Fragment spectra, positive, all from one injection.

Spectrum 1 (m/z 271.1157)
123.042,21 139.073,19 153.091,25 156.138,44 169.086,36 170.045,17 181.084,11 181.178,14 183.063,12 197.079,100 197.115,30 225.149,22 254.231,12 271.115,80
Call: Losses from the precursor: C2H2O3 to 197.115, C5H8O4 to 139.073. No formula scored well. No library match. Retention 4.1 min.

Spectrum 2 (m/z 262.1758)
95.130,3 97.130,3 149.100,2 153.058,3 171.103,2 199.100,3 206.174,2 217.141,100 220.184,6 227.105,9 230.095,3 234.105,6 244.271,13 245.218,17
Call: Ion formula probably C11H24N3O4+. Retention 4.2 min.

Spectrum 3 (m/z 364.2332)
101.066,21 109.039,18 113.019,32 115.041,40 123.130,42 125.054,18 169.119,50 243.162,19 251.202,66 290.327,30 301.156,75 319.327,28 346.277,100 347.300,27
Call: Low-mass fragments fit 109.039 C5H5N2O+. No formula scored well. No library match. Retention 4.3 min.

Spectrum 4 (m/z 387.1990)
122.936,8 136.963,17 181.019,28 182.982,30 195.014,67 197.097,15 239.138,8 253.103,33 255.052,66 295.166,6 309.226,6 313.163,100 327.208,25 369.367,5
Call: Ion formula probably C17H32NaO8+. A better scan would help confirm this. Retention 4.4 min.

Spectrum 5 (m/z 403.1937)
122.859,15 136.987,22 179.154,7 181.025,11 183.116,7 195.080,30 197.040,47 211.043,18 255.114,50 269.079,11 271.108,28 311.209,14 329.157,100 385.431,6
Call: Ion formula probably C17H32NaO9+. A better scan would help confirm this. Retention 4.4 min.

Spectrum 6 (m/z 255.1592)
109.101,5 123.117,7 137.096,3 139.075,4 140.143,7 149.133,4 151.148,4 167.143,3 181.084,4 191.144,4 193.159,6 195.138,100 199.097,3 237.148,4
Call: Ion C14H23O4+, likely [M+H]+ of C14H22O4; structure open. Retention 4.4 min.
Annotated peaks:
- 109.101 C8H13+
- 123.117 C9H15+
- 139.075 C8H11O2+
- 149.133 C11H17+
- 151.148 C11H19+
- 193.159 C13H21O+ loss of CH2O3
- 195.138 C12H19O2+ loss of C2H4O2

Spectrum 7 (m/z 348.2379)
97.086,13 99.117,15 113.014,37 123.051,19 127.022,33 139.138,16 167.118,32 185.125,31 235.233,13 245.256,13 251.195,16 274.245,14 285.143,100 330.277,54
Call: Ion formula probably C17H34NO6+. A better scan would help confirm this. Some main peaks are unassigned, so the spectrum may be mixed. Retention 4.5 min.

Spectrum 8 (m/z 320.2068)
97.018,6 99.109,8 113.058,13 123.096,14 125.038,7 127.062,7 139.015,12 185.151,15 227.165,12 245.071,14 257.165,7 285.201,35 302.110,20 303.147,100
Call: Ion formula probably C15H30NO6+. A better scan would help confirm this. Some main peaks are unassigned, so the spectrum may be mixed. Retention 4.5 min.

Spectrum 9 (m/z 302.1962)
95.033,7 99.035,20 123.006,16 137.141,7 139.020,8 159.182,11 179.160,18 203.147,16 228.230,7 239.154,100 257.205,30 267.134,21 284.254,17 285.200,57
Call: Ion formula probably C15H28NO5+. A better scan would help confirm this. Some main peaks are unassigned, so the spectrum may be mixed. Retention 4.6 min.

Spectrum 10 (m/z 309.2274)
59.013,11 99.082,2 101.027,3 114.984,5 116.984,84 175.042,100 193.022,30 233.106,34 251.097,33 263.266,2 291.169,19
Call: Composition C15H33O6+; not identified further. A better scan would help confirm this. Some main peaks are unassigned, so the spectrum may be mixed. Retention 4.6 min.

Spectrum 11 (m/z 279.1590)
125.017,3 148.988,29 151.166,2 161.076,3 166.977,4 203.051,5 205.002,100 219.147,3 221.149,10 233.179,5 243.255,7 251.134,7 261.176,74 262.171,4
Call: Composition C16H23O4+; not identified further. A better scan would help confirm this. Some main peaks are unassigned, so the spectrum may be mixed. Retention 4.7 min.

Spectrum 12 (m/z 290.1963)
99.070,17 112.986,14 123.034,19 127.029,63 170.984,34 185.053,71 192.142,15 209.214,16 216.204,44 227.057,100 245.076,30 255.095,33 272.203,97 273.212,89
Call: Ion formula probably C14H28NO5+. A better scan would help confirm this. Some main peaks are unassigned, so the spectrum may be mixed. Retention 4.8 min.

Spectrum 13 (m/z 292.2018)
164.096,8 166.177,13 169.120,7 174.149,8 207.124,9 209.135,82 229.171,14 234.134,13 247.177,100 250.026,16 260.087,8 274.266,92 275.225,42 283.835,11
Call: Low-mass fragments fit 174.149 C9H20NO2+. No formula scored well. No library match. Retention 4.8 min.

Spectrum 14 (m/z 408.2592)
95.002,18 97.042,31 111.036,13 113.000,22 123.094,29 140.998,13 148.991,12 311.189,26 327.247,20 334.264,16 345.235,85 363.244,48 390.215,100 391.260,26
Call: Ion formula probably C19H38NO8+. A better scan would help confirm this. Some main peaks are unassigned, so the spectrum may be mixed. Retention 4.9 min.

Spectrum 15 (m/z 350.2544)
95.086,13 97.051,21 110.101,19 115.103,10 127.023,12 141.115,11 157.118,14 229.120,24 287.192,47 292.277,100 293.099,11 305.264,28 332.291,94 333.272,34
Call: Low-mass fragments fit 97.051 C3H5N4+. No formula scored well. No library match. Retention 5.1 min.

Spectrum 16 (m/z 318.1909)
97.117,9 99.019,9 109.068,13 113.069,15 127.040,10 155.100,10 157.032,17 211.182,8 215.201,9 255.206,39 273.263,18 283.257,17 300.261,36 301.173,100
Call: Ion formula probably C15H28NO6+. A better scan would help confirm this. Some main peaks are unassigned, so the spectrum may be mixed. Retention 5.1 min.

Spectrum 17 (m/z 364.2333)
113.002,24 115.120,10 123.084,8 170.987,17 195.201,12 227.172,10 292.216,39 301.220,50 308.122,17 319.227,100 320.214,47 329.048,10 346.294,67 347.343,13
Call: Ion formula probably C17H34NO7+. Another ion of the same compound would help confirm this. Some main peaks are unassigned, so the spectrum may be mixed. Retention 5.3 min.

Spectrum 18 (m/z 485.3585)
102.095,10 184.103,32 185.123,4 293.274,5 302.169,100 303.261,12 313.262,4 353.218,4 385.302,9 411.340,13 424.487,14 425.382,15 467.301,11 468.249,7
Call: Composition C26H49N2O6+; not identified further. A better scan would help confirm this. Retention 5.5 min.

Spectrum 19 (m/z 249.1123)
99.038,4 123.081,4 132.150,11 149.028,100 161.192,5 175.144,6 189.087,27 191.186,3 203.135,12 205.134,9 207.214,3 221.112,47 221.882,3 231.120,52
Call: Composition C14H17O4+; not identified further. A better scan would help confirm this. Some main peaks are unassigned, so the spectrum may be mixed. Retention 5.6 min.

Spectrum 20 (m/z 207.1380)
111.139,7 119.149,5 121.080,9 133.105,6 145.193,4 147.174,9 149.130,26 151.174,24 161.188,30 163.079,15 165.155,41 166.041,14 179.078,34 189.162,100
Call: Composition C13H19O2+; not identified further. A better scan would help confirm this. Some main peaks are unassigned, so the spectrum may be mixed. Retention 5.6 min.

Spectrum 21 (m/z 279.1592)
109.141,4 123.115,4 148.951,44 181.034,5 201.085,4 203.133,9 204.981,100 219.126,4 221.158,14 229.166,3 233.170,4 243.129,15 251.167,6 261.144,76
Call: Ion formula probably C16H23O4+. A better scan would help confirm this. Some main peaks are unassigned, so the spectrum may be mixed. Retention 5.7 min.

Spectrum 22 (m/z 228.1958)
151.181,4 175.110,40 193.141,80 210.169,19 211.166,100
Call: Composition C13H26NO2+; not identified further. A better scan would help confirm this. Some main peaks are unassigned, so the spectrum may be mixed. Retention 5.7 min.

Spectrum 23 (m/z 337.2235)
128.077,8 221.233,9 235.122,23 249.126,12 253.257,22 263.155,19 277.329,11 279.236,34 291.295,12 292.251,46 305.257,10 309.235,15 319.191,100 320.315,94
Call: Ion formula probably C17H29N4O3+. A better scan would help confirm this. Some main peaks are unassigned, so the spectrum may be mixed. Retention 6.0 min.

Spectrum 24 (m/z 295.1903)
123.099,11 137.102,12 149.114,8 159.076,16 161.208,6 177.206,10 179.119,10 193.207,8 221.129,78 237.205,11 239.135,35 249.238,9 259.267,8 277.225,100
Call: Composition C17H27O4+; not identified further. A better scan would help confirm this. Some main peaks are unassigned, so the spectrum may be mixed. Retention 6.1 min.

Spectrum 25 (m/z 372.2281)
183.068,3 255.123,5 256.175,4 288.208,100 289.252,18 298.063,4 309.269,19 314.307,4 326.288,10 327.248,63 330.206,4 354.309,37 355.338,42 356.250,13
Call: Ion formula probably C21H30N3O3+. Some main peaks are unassigned, so the spectrum may be mixed. Retention 6.2 min.

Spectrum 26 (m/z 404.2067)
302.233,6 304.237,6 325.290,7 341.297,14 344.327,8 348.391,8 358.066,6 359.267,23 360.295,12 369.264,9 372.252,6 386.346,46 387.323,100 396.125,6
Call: Ion formula probably C22H30NO6+. A better scan would help confirm this. Some main peaks are unassigned, so the spectrum may be mixed. Retention 6.4 min.

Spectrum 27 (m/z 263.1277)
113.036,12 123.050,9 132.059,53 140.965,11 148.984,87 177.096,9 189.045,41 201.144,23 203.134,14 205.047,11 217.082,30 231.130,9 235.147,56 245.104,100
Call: Composition C15H19O4+; not identified further. A better scan would help confirm this. Some main peaks are unassigned, so the spectrum may be mixed. Retention 6.6 min.

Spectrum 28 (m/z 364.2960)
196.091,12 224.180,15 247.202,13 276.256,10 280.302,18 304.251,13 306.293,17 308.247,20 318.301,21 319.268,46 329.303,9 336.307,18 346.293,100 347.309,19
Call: Ion formula probably C21H38N3O2+. A better scan would help confirm this. Some main peaks are unassigned, so the spectrum may be mixed. Retention 6.7 min.

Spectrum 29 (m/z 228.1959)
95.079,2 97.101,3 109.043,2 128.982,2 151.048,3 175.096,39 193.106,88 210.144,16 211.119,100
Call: Ion formula probably C13H26NO2+. A better scan would help confirm this. Some main peaks are unassigned, so the spectrum may be mixed. Retention 6.7 min.

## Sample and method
Sample origin: Homo sapiens
MS platform: LTQ Orbitrap Velos
Study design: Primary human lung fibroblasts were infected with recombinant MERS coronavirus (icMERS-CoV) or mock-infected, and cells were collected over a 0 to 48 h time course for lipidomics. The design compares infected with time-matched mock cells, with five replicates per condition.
Preparation in this study: MPLEx chloroform/methanol extraction of cells; lipid (organic) phase dried and analysed by LC-MS/MS on an LTQ Orbitrap Velos, HSS T3 column, positive mode.
Method: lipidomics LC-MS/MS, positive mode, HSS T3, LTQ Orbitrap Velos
Time: 0 h
Treatment: mock infection (no virus)
Material: primary lung fibroblasts
Dataset: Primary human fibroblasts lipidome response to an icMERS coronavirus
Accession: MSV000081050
